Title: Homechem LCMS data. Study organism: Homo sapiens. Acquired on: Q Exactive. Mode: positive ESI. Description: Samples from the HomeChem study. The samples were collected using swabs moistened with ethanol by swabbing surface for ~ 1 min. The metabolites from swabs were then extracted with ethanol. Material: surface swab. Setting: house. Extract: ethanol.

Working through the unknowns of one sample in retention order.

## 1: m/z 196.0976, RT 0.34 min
{"peaks": [[124.039, 27, "C6H6NO2+ loss of C4H8O"], [152.057, 32], [168.066, 100, "C8H10NO3+ loss of C2H4"], [196.097, 76, "precursor"]]}
Likely formula C10H14NO3 ([M]+, ion C10H14NO3+). Confidence 0.84.
Candidates for C10H14NO3 [M]+, with the chance of each: 0.17 CCOC(=O)c1ccc[n+](CCO)c1 (in silico); 0.04 CCOC(=O)c1cc[n+](CCO)cc1 (in silico); 0.79 something else

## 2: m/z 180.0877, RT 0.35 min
{"peaks": [[88.039, 6], [136.062, 40, "C5H6N5+ loss of C2H4O"], [162.077, 3, "C7H8N5+ loss of H2O"], [180.088, 100, "precursor"]]}
Best ion formula, uncertain: C7H10N5O+. Confidence 0.61.
Candidates for C7H9N5O [M+H]+, with the chance of each: 0.29 2-(6-aminopurin-9-yl)ethanol, Nc1ncnc2c1ncn2CCO; 0.11 2-(6-imino-7H-purin-1-yl)ethanol, N=c1c2[nH]cnc2ncn1CCO; 0.60 something else

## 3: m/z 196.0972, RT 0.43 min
{"peaks": [[124.040, 27, "C6H6NO2+ loss of C4H8O"], [168.066, 100, "C8H10NO3+ loss of C2H4"], [196.097, 77, "precursor"]]}
Likely formula C10H14NO3 ([M]+, ion C10H14NO3+). Confidence 0.84.
Candidates for C10H14NO3 [M]+, with the chance of each: 0.17 CCOC(=O)c1ccc[n+](CCO)c1 (in silico); 0.04 CCOC(=O)c1cc[n+](CCO)cc1 (in silico); 0.79 something else

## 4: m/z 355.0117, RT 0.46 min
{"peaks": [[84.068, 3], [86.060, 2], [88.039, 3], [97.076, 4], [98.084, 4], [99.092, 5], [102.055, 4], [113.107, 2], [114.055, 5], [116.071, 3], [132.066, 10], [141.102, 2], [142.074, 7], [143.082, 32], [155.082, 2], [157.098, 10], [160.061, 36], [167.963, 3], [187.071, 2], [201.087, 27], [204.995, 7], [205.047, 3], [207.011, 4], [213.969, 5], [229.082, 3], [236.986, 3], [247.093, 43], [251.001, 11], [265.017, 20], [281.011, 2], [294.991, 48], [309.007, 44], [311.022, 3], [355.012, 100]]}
Losses from the precursor: CH2O2 to 309.007, C2H4O2 to 294.991. Low-mass fragments fit 143.082 C6H11N2O2+, 132.066 C5H10NO3+, 116.071 C5H10NO2+, 114.055 C5H8NO2+, 102.055 C4H8NO2+, 99.092 C5H11N2+, 97.076 C5H9N2+, 88.039 C3H6NO2+, 86.060 C4H8NO+.

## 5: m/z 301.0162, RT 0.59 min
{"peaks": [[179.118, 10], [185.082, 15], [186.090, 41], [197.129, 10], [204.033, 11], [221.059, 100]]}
Candidate ion formulas, none certain: C10H10ClN4O3S+ (76% of fragment height). Losses from the precursor: SO3 to 221.059.

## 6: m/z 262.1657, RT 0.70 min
{"peaks": [[81.070, 29, "C6H9+"], [85.029, 11, "C4H5O2+"], [86.060, 51, "C4H8NO+"], [97.065, 16, "C6H9O+"], [98.060, 47, "C5H8NO+"], [99.044, 25, "C5H7O2+"], [99.080, 18, "C6H11O+"], [104.071, 60, "C4H10NO2+"], [111.081, 19, "C7H11O+"], [112.076, 30, "C6H10NO+"], [116.071, 72, "C5H10NO2+"], [120.080, 13, "C8H10N+"], [122.081, 14, "C4H12NO3+"], [124.076, 13, "C7H10NO+"], [128.071, 50, "C6H10NO2+"], [131.049, 25, "C9H7O+"], [144.067, 12], [144.118, 11], [146.082, 100, "C6H12NO3+"], [152.071, 82], [158.081, 35, "C7H12NO3+"], [160.097, 20, "C7H14NO3+"], [164.107, 27, "C10H14NO+ loss of C2H10O4"], [166.123, 14, "C10H16NO+ loss of C2H8O4"], [168.065, 21], [179.005, 14], [181.087, 18, "C10H13O3+ loss of C2H11NO2"], [198.077, 19], [198.111, 15], [226.107, 55], [226.145, 32, "C12H20NO3+ loss of 2 H2O"], [234.074, 16], [234.134, 35, "C10H20NO5+ loss of C2H4"], [244.119, 56], [244.155, 77, "C12H22NO4+ loss of H2O"], [262.167, 35, "precursor"]]}
Best ion formula, uncertain: C12H24NO5+. This scan alone may not settle the call. Confidence 0.76.

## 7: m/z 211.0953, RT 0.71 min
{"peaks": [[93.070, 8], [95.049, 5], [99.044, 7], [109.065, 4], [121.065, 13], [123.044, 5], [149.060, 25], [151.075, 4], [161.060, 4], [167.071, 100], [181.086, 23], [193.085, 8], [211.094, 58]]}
Best ion formula, uncertain: C9H16NaO4+. The call may need more than this one scan.

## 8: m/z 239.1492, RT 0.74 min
{"peaks": [[89.060, 100, "C4H9O2+"], [133.086, 30, "C6H13O3+"], [221.079, 4], [239.146, 8]]}
Likely pentaethylene glycol, OCCOCCOCCOCCOCCO (C10H22O6, [M+H]+). Class: Organooxygen compounds. Confidence 0.87.
Candidates for C10H22O6 [M+H]+, with the chance of each: 0.87 pentaethylene glycol, OCCOCCOCCOCCOCCO; 0.13 something else

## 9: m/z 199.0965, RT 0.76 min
{"peaks": [[93.070, 9, "C7H9+"], [95.049, 53, "C6H7O+"], [99.044, 5, "C5H7O2+"], [99.081, 6, "C6H11O+"], [107.086, 5, "C8H11+ loss of C2H4O4"], [109.065, 13, "C7H9O+ loss of C3H6O3"], [111.081, 11, "C7H11O+ loss of C3H4O3"], [114.066, 5], [121.065, 5, "C8H9O+ loss of C2H6O3"], [123.044, 16, "C7H7O2+ loss of C3H8O2"], [135.081, 12], [139.076, 23, "C8H11O2+ loss of C2H4O2"], [140.047, 100, "C7H8O3+•"], [153.091, 14, "C9H13O2+ loss of CH2O2"], [155.070, 18, "C8H11O3+ loss of C2H4O"], [163.075, 7, "C10H11O2+ loss of 2 H2O"], [181.050, 6], [181.086, 13, "C10H13O3+ loss of H2O"], [199.095, 35, "precursor"]]}
Likely formula C10H14O4 ([M+H]+, ion C10H15O4+). This scan alone may not settle the call. Confidence 0.78.

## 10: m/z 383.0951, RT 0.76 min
{"peaks": [[126.952, 2], [185.042, 18, "C6H10NaO5+"], [186.089, 3], [218.768, 2], [221.042, 14, "C9H10NaO5+"], [221.060, 3], [263.069, 4], [327.156, 2], [365.172, 2], [383.095, 100, "precursor"]]}
Likely COc1cc(C(=O)OC2OC(CO)C(O)C(O)C2O)cc(O)c1OC or a close isomer (C15H20O10, [M+Na]+). Confidence 0.79.
Candidates for C15H20O10 [M+Na]+, with the chance of each: 0.14 Glucosyringic acid, COc1cc(C(=O)O)cc(OC)c1OC1OC(CO)C(O)C(O)C1O; 0.11 Benzoic acid + 1O, 2MeO, O-Hex, COc1cc(C(=O)OC2OC(CO)C(O)C(O)C2O)cc(OC)c1O; 0.06 COc1cc(C(=O)OC2OC(CO)C(O)C(O)C2O)cc(O)c1OC; 0.69 something else

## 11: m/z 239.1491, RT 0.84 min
{"peaks": [[89.060, 100, "C4H9O2+"], [133.086, 33, "C6H13O3+"], [221.079, 5], [239.150, 10, "precursor"]]}
Likely pentaethylene glycol, OCCOCCOCCOCCOCCO (C10H22O6, [M+H]+). Class: Organooxygen compounds. Confidence 0.86.
Candidates for C10H22O6 [M+H]+, with the chance of each: 0.86 pentaethylene glycol, OCCOCCOCCOCCOCCO; 0.14 something else

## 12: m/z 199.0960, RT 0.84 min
{"peaks": [[93.070, 6, "C7H9+"], [95.049, 58, "C6H7O+"], [99.081, 5, "C6H11O+"], [107.086, 4, "C8H11+ loss of C2H4O4"], [109.065, 13, "C7H9O+ loss of C3H6O3"], [111.081, 7, "C7H11O+ loss of C3H4O3"], [114.066, 5], [123.044, 14, "C7H7O2+ loss of C3H8O2"], [135.081, 8], [139.076, 10, "C8H11O2+ loss of C2H4O2"], [140.047, 100, "C7H8O3+•"], [153.091, 12, "C9H13O2+ loss of CH2O2"], [155.071, 19, "C8H11O3+ loss of C2H4O"], [159.034, 4], [173.049, 7], [181.050, 7], [181.086, 6, "C10H13O3+ loss of H2O"], [199.095, 16, "precursor"]]}
Likely formula C10H14O4 ([M+H]+, ion C10H15O4+). This scan alone may not settle the call. Confidence 0.70.

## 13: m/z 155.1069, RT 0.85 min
{"peaks": [[79.055, 5, "C6H7+ loss of C3H8O2"], [81.070, 11, "C6H9+ loss of C3H6O2"], [85.065, 12, "C5H9O+ loss of C4H6O"], [90.948, 7], [91.054, 4, "C7H7+ loss of C2H8O2"], [93.070, 12, "C7H9+ loss of C2H6O2"], [95.049, 35, "C6H7O+ loss of C3H8O"], [95.086, 41, "C7H11+ loss of C2H4O2"], [97.065, 85, "C6H9O+ loss of C3H6O"], [99.044, 49, "C5H7O2+ loss of C4H8"], [107.086, 5, "C8H11+ loss of CH4O2"], [109.065, 24, "C7H9O+ loss of C2H6O"], [109.101, 18, "C8H13+ loss of CH2O2"], [111.044, 10, "C6H7O2+ loss of C3H8"], [111.081, 17, "C7H11O+ loss of C2H4O"], [113.096, 9, "C7H13O+ loss of C2H2O"], [113.964, 43], [123.044, 8], [127.076, 8, "C7H11O2+ loss of C2H4"], [131.974, 14], [137.023, 5], [137.060, 5], [137.096, 20, "C9H13O+ loss of H2O"], [140.047, 20], [155.107, 100, "precursor"]]}
Likely formula C9H14O2 ([M+H]+, ion C9H15O2+). Confidence 0.85.

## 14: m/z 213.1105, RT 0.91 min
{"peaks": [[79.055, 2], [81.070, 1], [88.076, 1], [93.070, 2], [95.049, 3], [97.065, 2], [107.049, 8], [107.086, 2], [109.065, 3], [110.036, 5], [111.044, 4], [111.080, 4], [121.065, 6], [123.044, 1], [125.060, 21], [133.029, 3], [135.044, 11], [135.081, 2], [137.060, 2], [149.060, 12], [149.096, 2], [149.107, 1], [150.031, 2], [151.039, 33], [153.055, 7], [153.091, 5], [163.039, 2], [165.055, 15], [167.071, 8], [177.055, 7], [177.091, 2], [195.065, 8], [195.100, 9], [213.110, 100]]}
Best ion formula, uncertain: C9H18NaO4+. This scan alone may not settle the call.

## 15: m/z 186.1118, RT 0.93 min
{"peaks": [[82.065, 8, "C5H8N+"], [95.085, 4, "C7H11+ loss of C2H5NO3"], [96.053, 2], [97.065, 4, "C6H9O+ loss of C3H7NO2"], [98.068, 3], [108.068, 5], [109.064, 5, "C7H9O+ loss of C2H7NO2"], [112.086, 9], [114.055, 3, "C5H8NO2+ loss of C4H8O"], [123.081, 10], [126.063, 3], [126.091, 2, "C7H12NO+ loss of C2H4O2"], [140.107, 2, "C8H14NO+ loss of CH2O2"], [142.058, 2], [150.063, 2], [151.076, 13, "C9H11O2+ loss of H2O + NH3"], [158.092, 12], [168.074, 3], [168.101, 8, "C9H14NO2+ loss of H2O"], [168.138, 5], [186.112, 100, "precursor"]]}
Best ion formula, uncertain: C9H16NO3+. Confidence 0.83.

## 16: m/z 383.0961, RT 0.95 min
{"peaks": [[82.982, 2], [97.965, 3], [99.864, 2], [172.887, 3], [185.042, 17, "C6H10NaO5+"], [221.042, 17, "C9H10NaO5+"], [233.112, 4], [241.038, 3], [250.117, 3], [350.881, 2], [383.095, 100, "precursor"]]}
Likely COc1cc(C(=O)OC2OC(CO)C(O)C(O)C2O)cc(O)c1OC or a close isomer (C15H20O10, [M+Na]+). This scan alone may not settle the call. Confidence 0.76.
Candidates for C15H20O10 [M+Na]+, with the chance of each: 0.07 Benzoic acid + 1O, 2MeO, O-Hex, COc1cc(C(=O)OC2OC(CO)C(O)C(O)C2O)cc(OC)c1O; 0.06 Glucosyringic acid, COc1cc(C(=O)O)cc(OC)c1OC1OC(CO)C(O)C(O)C1O; 0.05 COc1cc(C(=O)OC2OC(CO)C(O)C(O)C2O)cc(O)c1OC; 0.82 something else
